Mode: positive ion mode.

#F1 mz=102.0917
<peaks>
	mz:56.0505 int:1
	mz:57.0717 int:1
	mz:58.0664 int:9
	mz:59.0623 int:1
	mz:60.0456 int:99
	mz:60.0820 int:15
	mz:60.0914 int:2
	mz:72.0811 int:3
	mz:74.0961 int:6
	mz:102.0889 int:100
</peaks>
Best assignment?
Losses from the precursor: C2H2O to 60.0820, C3H6 to 60.0456. Fragments with one fitting formula: 74.0961 C4H12N+. tR 13 s.

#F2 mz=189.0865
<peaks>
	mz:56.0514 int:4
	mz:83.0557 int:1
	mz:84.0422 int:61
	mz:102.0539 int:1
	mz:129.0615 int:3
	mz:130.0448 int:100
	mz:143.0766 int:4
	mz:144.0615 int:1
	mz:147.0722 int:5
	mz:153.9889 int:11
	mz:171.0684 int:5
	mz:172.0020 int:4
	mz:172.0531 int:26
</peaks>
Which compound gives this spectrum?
Ion formula probably C7H13N2O4+. The call may need more than this one scan. Much of the strong signal is not assigned to this ion. tR 19 s.

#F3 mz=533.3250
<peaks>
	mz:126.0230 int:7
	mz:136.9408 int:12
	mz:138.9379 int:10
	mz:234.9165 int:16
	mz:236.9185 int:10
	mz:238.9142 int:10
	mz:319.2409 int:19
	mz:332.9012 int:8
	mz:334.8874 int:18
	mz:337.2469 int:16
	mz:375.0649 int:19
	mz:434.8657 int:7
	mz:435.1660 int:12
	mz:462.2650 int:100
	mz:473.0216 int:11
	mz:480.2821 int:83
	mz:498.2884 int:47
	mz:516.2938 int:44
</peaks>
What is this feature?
Ion formula probably C26H49N2O7S+. This ion alone may not settle the call. tR 23 s.

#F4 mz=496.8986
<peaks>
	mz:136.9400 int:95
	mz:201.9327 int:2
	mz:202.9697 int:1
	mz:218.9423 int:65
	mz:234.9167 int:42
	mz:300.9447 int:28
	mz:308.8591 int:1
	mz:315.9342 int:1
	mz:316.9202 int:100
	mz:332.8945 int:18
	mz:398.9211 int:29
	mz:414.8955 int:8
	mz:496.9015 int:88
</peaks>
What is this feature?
Likely inorganic or metal-containing ion. tR 25 s.

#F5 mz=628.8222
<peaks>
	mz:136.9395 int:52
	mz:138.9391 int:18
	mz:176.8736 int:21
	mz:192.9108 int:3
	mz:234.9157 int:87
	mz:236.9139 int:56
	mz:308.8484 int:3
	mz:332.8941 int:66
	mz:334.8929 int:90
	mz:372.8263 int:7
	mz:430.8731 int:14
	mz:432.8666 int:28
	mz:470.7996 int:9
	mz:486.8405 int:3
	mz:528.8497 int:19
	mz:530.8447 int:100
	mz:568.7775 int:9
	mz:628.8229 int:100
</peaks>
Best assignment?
Likely inorganic or metal-containing ion. tR 26 s.

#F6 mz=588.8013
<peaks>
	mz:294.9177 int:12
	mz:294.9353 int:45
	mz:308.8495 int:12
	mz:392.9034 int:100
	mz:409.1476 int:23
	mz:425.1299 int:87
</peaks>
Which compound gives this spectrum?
Likely inorganic or metal-containing ion. A better scan would help confirm this. tR 28 s.

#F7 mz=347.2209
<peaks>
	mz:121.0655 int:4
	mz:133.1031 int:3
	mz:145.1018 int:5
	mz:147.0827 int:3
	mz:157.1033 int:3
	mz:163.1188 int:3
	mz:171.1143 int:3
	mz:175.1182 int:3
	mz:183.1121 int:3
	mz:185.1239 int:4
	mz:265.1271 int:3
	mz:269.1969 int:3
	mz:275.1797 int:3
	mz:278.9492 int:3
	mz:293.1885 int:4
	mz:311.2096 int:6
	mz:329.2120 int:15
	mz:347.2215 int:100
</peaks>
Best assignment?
Ion formula C21H31O4+; adduct and structure open. tR 30 s.

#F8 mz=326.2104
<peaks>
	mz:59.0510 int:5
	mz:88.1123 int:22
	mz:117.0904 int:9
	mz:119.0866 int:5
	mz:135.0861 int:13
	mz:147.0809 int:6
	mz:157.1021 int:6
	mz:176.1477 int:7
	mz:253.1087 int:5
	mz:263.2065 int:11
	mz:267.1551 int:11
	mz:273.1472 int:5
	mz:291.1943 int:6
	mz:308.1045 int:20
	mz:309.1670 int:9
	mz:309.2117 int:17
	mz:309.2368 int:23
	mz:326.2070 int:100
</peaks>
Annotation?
Fragments with one fitting formula: 157.1021 C12H13+, 119.0866 C9H11+, 88.1123 C5H14N+. tR 32 s.

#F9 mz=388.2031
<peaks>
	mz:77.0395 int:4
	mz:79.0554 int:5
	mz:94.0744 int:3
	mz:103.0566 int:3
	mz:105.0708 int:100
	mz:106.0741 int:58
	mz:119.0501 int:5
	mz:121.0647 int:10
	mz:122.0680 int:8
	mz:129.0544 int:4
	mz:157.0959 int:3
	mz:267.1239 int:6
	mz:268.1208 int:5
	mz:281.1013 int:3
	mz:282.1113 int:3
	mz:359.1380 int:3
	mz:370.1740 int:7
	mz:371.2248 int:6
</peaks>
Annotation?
Fragments with one fitting formula: 105.0708 C8H9+, 79.0554 C6H7+. tR 32 s.

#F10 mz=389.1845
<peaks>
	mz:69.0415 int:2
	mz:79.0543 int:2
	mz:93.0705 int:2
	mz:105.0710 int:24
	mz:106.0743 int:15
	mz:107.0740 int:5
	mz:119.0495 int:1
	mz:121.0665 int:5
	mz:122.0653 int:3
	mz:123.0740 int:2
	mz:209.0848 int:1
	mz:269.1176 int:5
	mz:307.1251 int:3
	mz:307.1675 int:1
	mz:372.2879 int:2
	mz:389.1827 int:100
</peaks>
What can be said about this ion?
Fragments with one fitting formula: 105.0710 C8H9+, 93.0705 C7H9+, 79.0543 C6H7+. tR 32 s.

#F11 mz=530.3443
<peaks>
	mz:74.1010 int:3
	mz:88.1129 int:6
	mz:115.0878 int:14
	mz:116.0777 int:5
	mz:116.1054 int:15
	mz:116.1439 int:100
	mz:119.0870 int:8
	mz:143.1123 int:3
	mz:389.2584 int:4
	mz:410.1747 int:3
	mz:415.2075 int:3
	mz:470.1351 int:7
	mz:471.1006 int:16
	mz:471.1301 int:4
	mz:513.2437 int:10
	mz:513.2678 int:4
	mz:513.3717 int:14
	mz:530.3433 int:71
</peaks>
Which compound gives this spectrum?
Fragments with one fitting formula: 116.1439 C7H18N+, 115.0878 C5H11N2O+, 88.1129 C5H14N+. tR 40 s.

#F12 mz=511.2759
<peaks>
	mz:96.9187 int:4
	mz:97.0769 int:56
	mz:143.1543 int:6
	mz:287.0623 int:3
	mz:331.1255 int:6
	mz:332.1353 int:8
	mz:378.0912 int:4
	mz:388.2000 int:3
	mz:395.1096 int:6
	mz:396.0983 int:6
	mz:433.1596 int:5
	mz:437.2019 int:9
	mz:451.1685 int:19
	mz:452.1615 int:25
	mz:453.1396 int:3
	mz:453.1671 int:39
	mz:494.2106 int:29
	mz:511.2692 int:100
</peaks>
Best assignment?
Fragments with one fitting formula: 143.1543 C8H19N2+, 97.0769 C5H9N2+. tR 46 s.

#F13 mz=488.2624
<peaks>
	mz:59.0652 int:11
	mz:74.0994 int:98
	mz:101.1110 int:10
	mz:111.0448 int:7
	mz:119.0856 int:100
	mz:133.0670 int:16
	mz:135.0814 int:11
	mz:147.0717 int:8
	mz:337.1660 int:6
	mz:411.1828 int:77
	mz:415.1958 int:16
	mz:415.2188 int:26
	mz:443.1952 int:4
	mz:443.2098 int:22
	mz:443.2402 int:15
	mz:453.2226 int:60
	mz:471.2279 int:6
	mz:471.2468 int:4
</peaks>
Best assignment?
Losses from the precursor: CH3NO to 443.2402. Fragments with one fitting formula: 135.0814 C9H11O+, 119.0856 C9H11+, 111.0448 C6H7O2+. tR 48 s.

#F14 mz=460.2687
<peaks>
	mz:69.0358 int:1
	mz:91.0537 int:1
	mz:107.0852 int:4
	mz:117.0696 int:1
	mz:119.0856 int:59 "C9H11+"
	mz:129.0541 int:2
	mz:133.0643 int:4
	mz:135.0809 int:19 "C9H11O+"
	mz:147.0648 int:2
	mz:147.1151 int:1
	mz:281.1373 int:14 "C15H21O5+"
	mz:295.1160 int:3
	mz:397.1991 int:3
	mz:415.2099 int:100 "C24H31O6+ (C2H7N lost)"
	mz:425.2318 int:1
	mz:443.2414 int:2
	mz:460.2675 int:98 "C26H38NO6+ (precursor)"
</peaks>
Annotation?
Ion formula probably C26H38NO6+. tR 53 s.

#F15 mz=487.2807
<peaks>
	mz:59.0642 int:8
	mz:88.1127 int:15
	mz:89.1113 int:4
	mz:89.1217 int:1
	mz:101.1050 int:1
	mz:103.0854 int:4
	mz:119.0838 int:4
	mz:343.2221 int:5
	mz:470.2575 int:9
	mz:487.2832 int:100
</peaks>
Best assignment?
Losses from the precursor: NH3 to 470.2575. Fragments with one fitting formula: 88.1127 C5H14N+. tR 53 s.

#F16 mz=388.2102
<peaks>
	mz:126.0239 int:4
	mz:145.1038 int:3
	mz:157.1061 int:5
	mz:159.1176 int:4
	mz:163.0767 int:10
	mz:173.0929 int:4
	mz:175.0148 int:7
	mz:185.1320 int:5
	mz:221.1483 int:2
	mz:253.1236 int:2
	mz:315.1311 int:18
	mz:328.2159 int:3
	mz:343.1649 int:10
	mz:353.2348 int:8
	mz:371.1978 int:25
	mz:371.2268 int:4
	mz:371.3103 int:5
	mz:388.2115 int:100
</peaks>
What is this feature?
Losses from the precursor: C8H13NO5 to 185.1320. Fragments with one fitting formula: 159.1176 C12H15+. tR 55 s.

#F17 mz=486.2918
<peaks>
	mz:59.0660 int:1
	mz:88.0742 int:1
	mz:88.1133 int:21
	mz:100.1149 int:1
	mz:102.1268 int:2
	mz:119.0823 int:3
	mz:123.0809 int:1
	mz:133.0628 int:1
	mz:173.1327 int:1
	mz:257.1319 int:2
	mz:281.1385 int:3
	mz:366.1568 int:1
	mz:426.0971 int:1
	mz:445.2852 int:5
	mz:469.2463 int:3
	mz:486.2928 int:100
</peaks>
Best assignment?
Fragments with one fitting formula: 123.0809 C8H11O+, 102.1268 C6H16N+. tR 55 s.

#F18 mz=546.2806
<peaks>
	mz:88.1126 int:4
	mz:95.0863 int:3
	mz:115.0943 int:3
	mz:119.0884 int:17
	mz:129.0557 int:5 "C6H9O3+"
	mz:135.0860 int:6
	mz:171.1190 int:4
	mz:203.1872 int:15
	mz:269.2229 int:18
	mz:361.2725 int:100 "C23H37O3+"
	mz:415.2072 int:2
	mz:415.2230 int:16 "C21H36O6P+"
	mz:486.1088 int:31
	mz:486.1399 int:3
	mz:528.2631 int:5
	mz:529.3114 int:12
	mz:537.8696 int:17
	mz:546.2789 int:60 "C26H45NO9P+ (precursor)"
</peaks>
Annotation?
Ion formula probably C26H45NO9P+. tR 56 s.

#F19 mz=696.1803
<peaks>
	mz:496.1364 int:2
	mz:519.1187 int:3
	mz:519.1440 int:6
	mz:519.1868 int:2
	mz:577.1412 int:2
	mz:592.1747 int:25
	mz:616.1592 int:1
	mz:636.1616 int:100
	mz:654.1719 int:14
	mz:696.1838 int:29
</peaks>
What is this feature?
Losses from the precursor: C2H2O to 654.1719, C2H4O2 to 636.1616. tR 56 s.

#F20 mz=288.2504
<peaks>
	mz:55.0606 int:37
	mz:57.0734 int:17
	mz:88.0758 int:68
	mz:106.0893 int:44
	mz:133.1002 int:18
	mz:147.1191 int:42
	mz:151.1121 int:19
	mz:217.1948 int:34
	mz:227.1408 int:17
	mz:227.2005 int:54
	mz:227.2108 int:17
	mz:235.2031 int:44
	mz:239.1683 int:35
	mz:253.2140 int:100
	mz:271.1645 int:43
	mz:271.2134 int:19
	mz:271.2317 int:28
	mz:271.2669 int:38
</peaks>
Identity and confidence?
Losses from the precursor: H2O + NH3 to 253.2140. Fragments with one fitting formula: 88.0758 C4H10NO+. tR 57 s.

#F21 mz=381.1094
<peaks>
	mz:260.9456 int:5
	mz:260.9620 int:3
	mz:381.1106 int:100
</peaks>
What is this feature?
Ion formula C20H22KO5+; adduct and structure open. This ion alone may not settle the call. tR 58 s.

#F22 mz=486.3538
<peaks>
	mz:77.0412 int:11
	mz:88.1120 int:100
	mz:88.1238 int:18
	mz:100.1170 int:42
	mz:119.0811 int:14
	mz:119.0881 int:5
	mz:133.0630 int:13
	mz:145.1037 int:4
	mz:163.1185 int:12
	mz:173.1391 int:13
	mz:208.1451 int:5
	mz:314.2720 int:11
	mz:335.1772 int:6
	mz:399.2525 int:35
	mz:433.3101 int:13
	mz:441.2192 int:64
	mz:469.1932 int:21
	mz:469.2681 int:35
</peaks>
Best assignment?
Fragments with one fitting formula: 173.1391 C7H17N4O+, 119.0811 C4H11N2O2+, 88.1120 C5H14N+. tR 68 s.

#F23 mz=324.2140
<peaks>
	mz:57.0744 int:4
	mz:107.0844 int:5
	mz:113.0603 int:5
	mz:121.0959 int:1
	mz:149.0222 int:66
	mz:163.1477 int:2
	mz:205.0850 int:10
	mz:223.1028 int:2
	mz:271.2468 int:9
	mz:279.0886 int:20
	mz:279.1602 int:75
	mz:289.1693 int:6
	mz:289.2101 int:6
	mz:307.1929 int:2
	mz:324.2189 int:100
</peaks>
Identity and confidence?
Ion formula probably C18H30NO4+. A better scan would help confirm this. tR 70 s.

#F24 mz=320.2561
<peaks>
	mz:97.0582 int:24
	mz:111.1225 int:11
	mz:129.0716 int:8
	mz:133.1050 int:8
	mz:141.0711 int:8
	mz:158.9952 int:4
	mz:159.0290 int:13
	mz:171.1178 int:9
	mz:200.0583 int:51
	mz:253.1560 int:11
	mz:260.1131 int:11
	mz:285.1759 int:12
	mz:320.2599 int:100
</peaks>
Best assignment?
Not annotated. tR 72 s.

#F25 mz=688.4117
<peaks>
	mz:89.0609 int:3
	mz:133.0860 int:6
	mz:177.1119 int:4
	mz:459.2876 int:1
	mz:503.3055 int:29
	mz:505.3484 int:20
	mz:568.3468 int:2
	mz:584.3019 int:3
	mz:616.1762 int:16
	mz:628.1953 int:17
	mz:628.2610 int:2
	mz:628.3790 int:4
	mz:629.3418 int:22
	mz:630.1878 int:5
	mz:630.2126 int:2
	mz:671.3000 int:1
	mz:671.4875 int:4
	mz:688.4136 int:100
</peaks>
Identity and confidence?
Ion formula probably C33H64NNaO10P+. tR 86 s.

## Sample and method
Species: Mus musculus
Study design: Mice fed a 5% ethanol diet for 10 days were injected with adenovirus expressing shRNA against Bmal1 or a control shRNA (Lacz) to test how Bmal1 knockdown affects liver metabolism. Liver tissue from each group was pooled. Pooled plasma, lipid standards and pooled experiment samples served as QC and standards.
This injection: genotype: control (shLacz adenovirus); method: positive mode; treatment: 5% ethanol diet, 10 days; material: liver tissue (pooled)
Dataset: Metabolomics Workbench ST000674 - GNPS - Bmal1-ethanol based diet and liver injury
